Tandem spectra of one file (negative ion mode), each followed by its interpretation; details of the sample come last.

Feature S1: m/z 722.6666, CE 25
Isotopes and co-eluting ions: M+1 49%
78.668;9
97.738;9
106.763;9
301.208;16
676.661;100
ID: Ion formula C45H88NO5-; adduct and structure open. Likely class: Sphingolipids. This scan alone may not settle the call. (p = 0.95). It comes off at 875 s.
Annotated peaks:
676.661: C44H86NO3-

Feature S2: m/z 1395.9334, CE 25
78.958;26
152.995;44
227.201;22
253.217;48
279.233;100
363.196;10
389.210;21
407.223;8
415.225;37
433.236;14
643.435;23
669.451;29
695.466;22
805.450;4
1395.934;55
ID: Ion formula probably C77H137O17P2-. (p = 0.53). It comes off at 900 s.
Annotated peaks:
152.995: C3H6O5P-
227.201: C14H27O2-
253.217: C16H29O2-
279.233: C18H31O2-
363.196: C24H27O3-
389.210: C19H34O6P-
407.223: C26H31O4-
415.225: C21H36O6P-
433.236: C21H38O7P-
1395.934: C77H137O17P2- (precursor)

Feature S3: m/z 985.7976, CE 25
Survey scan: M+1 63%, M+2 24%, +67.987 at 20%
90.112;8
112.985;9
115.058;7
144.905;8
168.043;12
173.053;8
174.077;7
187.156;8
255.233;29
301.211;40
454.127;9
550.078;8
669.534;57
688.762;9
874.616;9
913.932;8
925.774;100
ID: Ion C56H110N2O9P-, likely [M+HCOO]- of C55H109N2O7P; structure open. Likely class: Sphingolipids. (p = 0.92). It comes off at 893 s.
Annotated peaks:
168.043: C4H11NO4P-
174.077: C7H12NO4-
255.233: C16H31O2-
669.534: C38H74N2O5P-
925.774: C54H106N2O7P-
Chance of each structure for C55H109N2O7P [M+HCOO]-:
CCCCCCCCCCCC=CC(OC(=O)CCCCCCCCCCCCCCC)C(COP(=O)([O-])OCC[N+](C)(C)C)NC(=O)CCCCCCCCCCCCCCCCC: 0.09
CCCCCCCCCCCCCC=CC(OC(=O)CCCCCCCCCCCCCCC)C(COP(=O)([O-])OCC[N+](C)(C)C)NC(=O)CCCCCCCCCCCCCCC: 0.09
not listed: 0.82

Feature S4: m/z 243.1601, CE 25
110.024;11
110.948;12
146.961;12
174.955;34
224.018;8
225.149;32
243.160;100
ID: Ion formula probably C13H23O4-. The spectrum may be mixed. It comes off at 901 s.

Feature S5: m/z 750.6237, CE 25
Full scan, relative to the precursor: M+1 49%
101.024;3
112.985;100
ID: Ion formula probably C43H85NNaO7-. Another ion of the same compound would help confirm this. (p = 0.56). It comes off at 851 s.
Annotated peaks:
112.985: C2H2NaO4-

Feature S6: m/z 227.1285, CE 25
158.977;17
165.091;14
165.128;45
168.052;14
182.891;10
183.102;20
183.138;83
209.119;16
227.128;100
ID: Tentatively the lipid FA 12:2;O2 (C12H20O4, [M-H]-). (p = 0.53) The spectrum may be mixed. It comes off at 925 s.
Annotated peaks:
165.091: C10H13O2-
165.128: C11H17O-
183.102: C10H15O3-
183.138: C11H19O2-
209.119: C12H17O3-
227.128: C12H19O4- (precursor)

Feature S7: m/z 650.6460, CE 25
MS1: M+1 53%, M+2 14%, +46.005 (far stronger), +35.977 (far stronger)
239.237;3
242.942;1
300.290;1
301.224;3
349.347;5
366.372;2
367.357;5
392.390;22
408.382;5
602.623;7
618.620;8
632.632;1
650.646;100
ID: Tentatively the lipid Cer 42:0;O2 (C42H85NO3, [M-H]-). (p = 0.55). It comes off at 880 s.
Annotated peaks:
239.237: C16H31O-
300.290: C18H38NO2-
349.347: C24H45O-
392.390: C26H50NO-
602.623: C41H80NO-
618.620: C41H80NO2-
650.646: C42H84NO3- (precursor)

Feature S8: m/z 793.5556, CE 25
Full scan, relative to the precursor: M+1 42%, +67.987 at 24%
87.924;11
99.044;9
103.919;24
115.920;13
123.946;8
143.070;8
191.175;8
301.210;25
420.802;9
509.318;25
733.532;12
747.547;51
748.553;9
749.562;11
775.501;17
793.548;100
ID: Neutral losses: CH2O2 to 747.547, C2H4O2 to 733.532. It comes off at 858 s.

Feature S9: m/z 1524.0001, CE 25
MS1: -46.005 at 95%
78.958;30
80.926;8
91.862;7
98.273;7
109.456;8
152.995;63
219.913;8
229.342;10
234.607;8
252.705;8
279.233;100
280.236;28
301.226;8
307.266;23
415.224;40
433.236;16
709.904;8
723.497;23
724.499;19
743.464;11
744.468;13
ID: Ion formula probably C87H145O17P2-. This scan alone may not settle the call. (p = 0.74). It comes off at 917 s.
Annotated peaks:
152.995: C3H6O5P-
279.233: C18H31O2-
415.224: C21H36O6P-
433.236: C21H38O7P-

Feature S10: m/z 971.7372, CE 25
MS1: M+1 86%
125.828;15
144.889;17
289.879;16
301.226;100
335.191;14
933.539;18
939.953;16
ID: Ion formula probably C62H99O8-. This scan alone may not settle the call. Some main peaks are unassigned, so the spectrum may be mixed. It comes off at 934 s.

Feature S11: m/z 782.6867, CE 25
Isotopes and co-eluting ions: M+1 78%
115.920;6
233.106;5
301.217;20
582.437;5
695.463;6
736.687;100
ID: Ion formula probably C47H92NO7-. This scan alone may not settle the call. It comes off at 854 s.

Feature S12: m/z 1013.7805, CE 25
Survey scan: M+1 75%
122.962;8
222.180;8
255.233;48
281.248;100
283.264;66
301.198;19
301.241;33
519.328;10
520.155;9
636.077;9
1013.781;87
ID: Ion C58H110O11P-, likely [M-H]- of C58H111O11P; structure open. Likely class: Glycerophospholipids. (p = 0.85). It comes off at 900 s.
Annotated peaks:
255.233: C16H31O2-
281.248: C18H33O2-
283.264: C18H35O2-
1013.781: C58H110O11P- (precursor)
Chance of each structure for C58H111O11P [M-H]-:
CCCCCCCCC=CCCCCCCCC(=O)OC(COC(=O)CCCCCCCCCCCCCCC)COP(=O)(O)OCC(CO)OC(=O)CCCCCCCCCCCCCCCCC: 0.18
CCCCCCCCC=CCCCCCCCC(=O)OC(COC(=O)CCCCCCCCCCCCCCCCC)COP(=O)(O)OCC(CO)OC(=O)CCCCCCCCCCCCCCC: 0.17
not listed: 0.65

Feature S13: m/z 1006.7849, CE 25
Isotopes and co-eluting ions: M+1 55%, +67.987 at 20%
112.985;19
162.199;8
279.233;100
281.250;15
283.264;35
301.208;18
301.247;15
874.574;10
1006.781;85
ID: Ion C59H109NO9P-, likely [M-H]- of C59H110NO9P; structure open. Likely class: Glycerophospholipids. (p = 0.84). It comes off at 855 s.
Annotated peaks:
279.233: C18H31O2-
283.264: C18H35O2-
1006.781: C59H109NO9P- (precursor)
Chance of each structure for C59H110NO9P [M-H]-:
CCCCCC=CCC=CCCCCCCCC(=O)OC(COC(=O)CCCCCCCCCCCCCCCCC)COP(=O)(O)OCCNC(=O)CCCCCCCC=CCCCCCCCC: 0.10
not listed: 0.90

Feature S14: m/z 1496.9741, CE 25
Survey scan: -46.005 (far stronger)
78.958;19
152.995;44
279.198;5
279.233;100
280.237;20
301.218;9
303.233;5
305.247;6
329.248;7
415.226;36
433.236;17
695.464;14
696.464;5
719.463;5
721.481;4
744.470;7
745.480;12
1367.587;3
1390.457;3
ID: Ion formula probably C85H141O17P2-. Likely class: Glycerophospholipids. What was isolated is the M+1 isotope of that ion. (p = 0.73). It comes off at 904 s.

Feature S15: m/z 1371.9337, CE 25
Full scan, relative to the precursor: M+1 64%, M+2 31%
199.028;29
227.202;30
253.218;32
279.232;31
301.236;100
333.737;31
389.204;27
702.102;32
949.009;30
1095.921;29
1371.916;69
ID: Ion formula probably C75H137O17P2-. It comes off at 923 s.

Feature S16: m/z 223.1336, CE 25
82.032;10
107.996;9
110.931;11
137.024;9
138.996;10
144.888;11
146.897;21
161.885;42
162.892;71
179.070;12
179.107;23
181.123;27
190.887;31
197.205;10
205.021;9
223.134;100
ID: Neutral losses: C2H2O to 181.123. The spectrum may be mixed. It comes off at 878 s.

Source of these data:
Acquired on: Thermo Q Exactive Plus Orbitrap
Run details: method: negative mode, reversed phase C18; run type: pooled QC; chromatography: Reversed phase; ACQUITY UPLC CSH C18 (100 x 2.1mm,1.7um); material: Liver
Project: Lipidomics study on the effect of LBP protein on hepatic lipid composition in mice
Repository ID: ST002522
